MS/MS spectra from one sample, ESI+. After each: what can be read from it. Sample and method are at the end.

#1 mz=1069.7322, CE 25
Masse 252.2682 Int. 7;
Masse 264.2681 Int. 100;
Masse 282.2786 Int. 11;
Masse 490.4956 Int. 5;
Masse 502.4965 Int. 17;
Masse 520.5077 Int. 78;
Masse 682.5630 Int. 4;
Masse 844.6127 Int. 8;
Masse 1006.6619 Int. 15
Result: Tentatively iGb3Cer d18:1/18:0, CCCCCCCCCCCCCC=CC(O)C(COC1OC(CO)C(OC2OC(CO)C(O)C(OC3OC(CO)C(O)C(O)C3O)C2O)C(O)C1O)NC(=O)CCCCCCCCCCCCCCCCC or a related isomer (C54H101NO18, [M+NH4]+). RT = 8.9 min

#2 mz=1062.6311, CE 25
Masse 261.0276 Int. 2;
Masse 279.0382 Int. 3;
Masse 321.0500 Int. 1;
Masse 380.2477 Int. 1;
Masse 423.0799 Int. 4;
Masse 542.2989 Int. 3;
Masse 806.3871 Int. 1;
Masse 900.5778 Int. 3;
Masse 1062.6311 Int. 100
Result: Tentatively iGb3Cer d18:1/16:0, CCCCCCCCCCCCCC=CC(O)C(COC1OC(CO)C(OC2OC(CO)C(O)C(OC3OC(CO)C(O)C(O)C3O)C2O)C(O)C1O)NC(=O)CCCCCCCCCCCCCCC or a related isomer (C52H97NO18, [M+K]+). This ion alone may not settle the call. RT = 9.0 min

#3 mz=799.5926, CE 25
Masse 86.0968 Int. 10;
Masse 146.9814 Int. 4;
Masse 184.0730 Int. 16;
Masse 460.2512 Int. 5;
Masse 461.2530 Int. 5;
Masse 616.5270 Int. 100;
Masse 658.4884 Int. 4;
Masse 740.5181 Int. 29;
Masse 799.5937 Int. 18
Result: A weak lead: SM 37:1;O4, C42H85N2O8P, [M+Na]+. RT = 9.0 min

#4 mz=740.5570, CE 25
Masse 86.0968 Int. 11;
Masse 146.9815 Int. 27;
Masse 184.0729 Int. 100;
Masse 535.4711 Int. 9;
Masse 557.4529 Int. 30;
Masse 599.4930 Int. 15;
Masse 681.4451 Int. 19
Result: Likely the lipid PC O-34:4 (C42H78NO7P, [M+H]+). A better scan would help confirm this. The spectrum may be mixed. RT = 9.0 min

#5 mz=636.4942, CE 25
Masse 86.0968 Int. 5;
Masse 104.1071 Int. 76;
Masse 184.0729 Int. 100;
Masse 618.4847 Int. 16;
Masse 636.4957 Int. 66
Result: Neutral losses: H2O to 618.4847. A weak lead: LPC 26:0, C34H70NO7P, [M+H]+. RT = 9.0 min

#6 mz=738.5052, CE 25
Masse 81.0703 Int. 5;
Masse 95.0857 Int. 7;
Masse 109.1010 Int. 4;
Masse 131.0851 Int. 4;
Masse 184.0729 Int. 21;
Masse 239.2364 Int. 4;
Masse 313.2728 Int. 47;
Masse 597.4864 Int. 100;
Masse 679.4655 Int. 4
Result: Neutral losses: C2H8NO4P to 597.4864. Ion formula C41H73NO8P+; adduct and structure open. RT = 9.0 min

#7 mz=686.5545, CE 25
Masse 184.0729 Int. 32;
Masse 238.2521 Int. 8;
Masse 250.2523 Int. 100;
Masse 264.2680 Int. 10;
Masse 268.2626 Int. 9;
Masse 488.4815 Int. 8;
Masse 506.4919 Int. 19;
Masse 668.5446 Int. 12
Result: Neutral losses: H2O to 668.5446, C6H12O6 to 506.4919. No confident formula. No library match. RT = 9.0 min

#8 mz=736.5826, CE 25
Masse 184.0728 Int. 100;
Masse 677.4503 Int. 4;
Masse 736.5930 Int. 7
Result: A weak lead: PC O-32:0;O, C40H82NO8P, [M+H]+. RT = 9.0 min

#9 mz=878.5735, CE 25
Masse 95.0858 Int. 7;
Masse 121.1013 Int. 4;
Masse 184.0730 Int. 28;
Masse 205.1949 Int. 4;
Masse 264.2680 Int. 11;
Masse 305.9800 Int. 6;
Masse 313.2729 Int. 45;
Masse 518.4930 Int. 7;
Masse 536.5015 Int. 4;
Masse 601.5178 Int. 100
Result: Ion formula probably C45H85NO13P+. This ion alone may not settle the call. RT = 9.0 min

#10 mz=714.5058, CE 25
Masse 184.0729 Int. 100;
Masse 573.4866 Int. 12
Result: Ion formula probably C39H73NO8P+. Class: Glycerophospholipids. The spectrum may be mixed. RT = 9.0 min

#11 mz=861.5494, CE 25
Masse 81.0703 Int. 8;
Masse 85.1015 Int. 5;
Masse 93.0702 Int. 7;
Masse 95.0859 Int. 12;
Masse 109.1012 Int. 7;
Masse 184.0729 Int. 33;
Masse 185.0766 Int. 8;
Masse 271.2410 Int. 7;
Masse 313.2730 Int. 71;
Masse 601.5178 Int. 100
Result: Low-mass fragments fit 109.1012 C8H13+, 95.0859 C7H11+, 81.0703 C6H9+. No confident formula. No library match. RT = 9.0 min

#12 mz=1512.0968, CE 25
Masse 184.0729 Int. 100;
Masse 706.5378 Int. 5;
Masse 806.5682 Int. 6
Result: Tentatively PE-NMe(16:0/20:3(8Z,11Z,14Z)), CCCCCC=CCC=CCC=CCCCCCCC(=O)OC(COC(=O)CCCCCCCCCCCCCCC)COP(=O)(O)OCCNC or a related isomer (C42H78NO8P, [2M+H]+). This ion alone may not settle the call. RT = 9.0 min

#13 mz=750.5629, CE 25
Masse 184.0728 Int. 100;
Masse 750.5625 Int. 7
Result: Ion formula C40H81NO9P+; adduct and structure open. RT = 9.1 min

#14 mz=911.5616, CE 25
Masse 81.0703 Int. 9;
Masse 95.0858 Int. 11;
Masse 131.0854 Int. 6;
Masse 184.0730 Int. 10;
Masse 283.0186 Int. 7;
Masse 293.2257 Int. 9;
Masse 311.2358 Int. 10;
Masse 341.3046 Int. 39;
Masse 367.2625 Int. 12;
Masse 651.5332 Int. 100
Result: Likely the lipid PI 40:6 (C49H83O13P, [M+H]+). RT = 9.1 min

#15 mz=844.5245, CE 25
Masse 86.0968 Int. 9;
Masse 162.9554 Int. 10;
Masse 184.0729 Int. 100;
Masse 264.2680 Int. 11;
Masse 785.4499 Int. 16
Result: Likely the lipid PC 38:6 (C46H80NO8P, [M+K]+). This ion alone may not settle the call. The spectrum may be mixed. RT = 9.1 min

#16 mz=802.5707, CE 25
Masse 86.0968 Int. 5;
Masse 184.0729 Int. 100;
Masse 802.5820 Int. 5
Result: Ion formula probably C47H81NO7P+. RT = 9.1 min

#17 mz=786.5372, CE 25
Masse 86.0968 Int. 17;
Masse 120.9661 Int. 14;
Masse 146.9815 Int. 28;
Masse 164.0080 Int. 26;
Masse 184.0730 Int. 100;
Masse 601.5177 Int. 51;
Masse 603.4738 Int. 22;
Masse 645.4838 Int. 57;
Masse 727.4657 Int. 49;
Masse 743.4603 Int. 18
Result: Neutral losses: C3H9N to 727.4657. Ion formula probably C44H78NNaO7P+. A better scan would help confirm this. The spectrum may be mixed. RT = 9.1 min

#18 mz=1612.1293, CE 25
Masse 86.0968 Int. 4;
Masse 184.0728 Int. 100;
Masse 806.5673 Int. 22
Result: A weak lead: PC 38:6, C46H80NO8P, [2M+H]+. This ion alone may not settle the call. RT = 9.1 min

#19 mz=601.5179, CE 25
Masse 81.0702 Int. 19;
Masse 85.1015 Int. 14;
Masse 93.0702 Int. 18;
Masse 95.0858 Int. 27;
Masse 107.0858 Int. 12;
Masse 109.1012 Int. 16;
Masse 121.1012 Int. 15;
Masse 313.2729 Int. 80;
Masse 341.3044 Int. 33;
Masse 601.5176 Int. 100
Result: Ion formula probably C39H69O4+. RT = 9.1 min

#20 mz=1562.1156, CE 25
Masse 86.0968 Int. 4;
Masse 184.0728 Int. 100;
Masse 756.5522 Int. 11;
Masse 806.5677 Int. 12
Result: Ion formula probably C86H160N2NaO16P2+. RT = 9.1 min

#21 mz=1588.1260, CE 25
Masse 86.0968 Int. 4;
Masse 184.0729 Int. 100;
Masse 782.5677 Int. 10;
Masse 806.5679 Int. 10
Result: Ion formula probably C90H161N2O16P2+. RT = 9.1 min

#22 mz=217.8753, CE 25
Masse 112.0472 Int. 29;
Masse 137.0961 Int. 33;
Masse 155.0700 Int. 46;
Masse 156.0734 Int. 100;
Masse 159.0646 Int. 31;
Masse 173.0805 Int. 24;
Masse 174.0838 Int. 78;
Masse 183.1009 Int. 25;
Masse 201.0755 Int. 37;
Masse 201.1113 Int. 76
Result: No confident formula. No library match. RT = 9.1 min

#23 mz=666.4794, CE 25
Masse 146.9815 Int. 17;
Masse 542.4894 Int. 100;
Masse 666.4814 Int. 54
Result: C36H70NNaO6P+; most likely C36H70NO6P as [M+Na]+. No structure assigned. RT = 9.1 min.
Candidates for C36H70NO6P [M+Na]+, with the chance of each: CCCCCCCCCCCCCC=CC(O)C(COP1(=O)OCCO1)NC(=O)CCCCCCCCCCCCCCC (in silico) 21%; something else 79%

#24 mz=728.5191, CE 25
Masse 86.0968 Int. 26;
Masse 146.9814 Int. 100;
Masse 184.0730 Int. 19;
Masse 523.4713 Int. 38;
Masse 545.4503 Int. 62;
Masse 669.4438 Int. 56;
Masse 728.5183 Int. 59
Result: C38H76NNaO8P+; most likely C38H76NO8P as [M+Na]+. No structure assigned. Class: Glycerophospholipids. RT = 9.2 min

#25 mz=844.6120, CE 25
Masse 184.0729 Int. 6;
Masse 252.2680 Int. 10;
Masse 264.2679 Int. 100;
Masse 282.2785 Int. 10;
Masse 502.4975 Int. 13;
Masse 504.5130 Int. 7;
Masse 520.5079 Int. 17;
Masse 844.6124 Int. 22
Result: Neutral losses: C12H20O10 to 520.5079. Likely the lipid Hex2Cer 34:1;O2 (C46H87NO13, [M+H-H2O]+). RT = 9.2 min

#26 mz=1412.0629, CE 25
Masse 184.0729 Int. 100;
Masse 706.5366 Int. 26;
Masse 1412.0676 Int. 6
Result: Ion formula probably C76H153N2O16P2+. RT = 9.2 min

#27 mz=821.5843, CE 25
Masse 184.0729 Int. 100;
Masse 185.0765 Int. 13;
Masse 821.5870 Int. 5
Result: Ion formula probably C47H83NO8P+. RT = 9.2 min

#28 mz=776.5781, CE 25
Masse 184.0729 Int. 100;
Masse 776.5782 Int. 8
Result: C42H83NO9P+; most likely C42H82NO9P as [M+H]+. No structure assigned. RT = 9.2 min

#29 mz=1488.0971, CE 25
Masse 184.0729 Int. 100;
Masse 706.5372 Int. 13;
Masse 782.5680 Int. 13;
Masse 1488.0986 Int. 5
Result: Ion formula probably C82H157N2O16P2+. RT = 9.2 min

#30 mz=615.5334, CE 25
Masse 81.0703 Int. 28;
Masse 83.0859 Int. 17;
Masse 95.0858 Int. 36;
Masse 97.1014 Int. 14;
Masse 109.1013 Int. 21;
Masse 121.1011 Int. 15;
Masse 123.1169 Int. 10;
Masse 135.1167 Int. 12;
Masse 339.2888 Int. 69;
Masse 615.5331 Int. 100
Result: C40H71O4+; most likely C40H72O5 as [M+H-H2O]+. No structure assigned. RT = 9.3 min

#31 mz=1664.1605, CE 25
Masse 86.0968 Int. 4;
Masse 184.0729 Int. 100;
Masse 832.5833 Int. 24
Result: Likely the lipid PC 40:7 (C48H82NO8P, [2M+H]+). This ion alone may not settle the call. RT = 9.3 min

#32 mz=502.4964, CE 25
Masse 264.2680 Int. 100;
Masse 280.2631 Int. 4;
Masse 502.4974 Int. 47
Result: Likely the lipid Cer 34:1;O2 (C34H67NO3, [M+H-2H2O]+). RT = 9.3 min

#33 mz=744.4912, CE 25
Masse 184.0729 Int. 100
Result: Ion formula probably C41H72NNaO7P+. This ion alone may not settle the call. The spectrum may be mixed. RT = 9.3 min

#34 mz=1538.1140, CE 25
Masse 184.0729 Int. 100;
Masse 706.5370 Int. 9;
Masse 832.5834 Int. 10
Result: A weak lead: PC 34:2, C42H80NO8P, [2M+Na]+. This ion alone may not settle the call. RT = 9.3 min

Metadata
Species: Homo sapiens
Mass spectrometer: ABI Sciex 6600 TripleTOF
Run details: material: Cultured cells; strain: PLC/PRF/5 (PLC) hepatocellular carcinoma cell line; genotype: circLARP2 knockout; chromatography: HILIC; ACQUITY UPLC BEH Amide (100 x 2.1mm,1.7um)
Study: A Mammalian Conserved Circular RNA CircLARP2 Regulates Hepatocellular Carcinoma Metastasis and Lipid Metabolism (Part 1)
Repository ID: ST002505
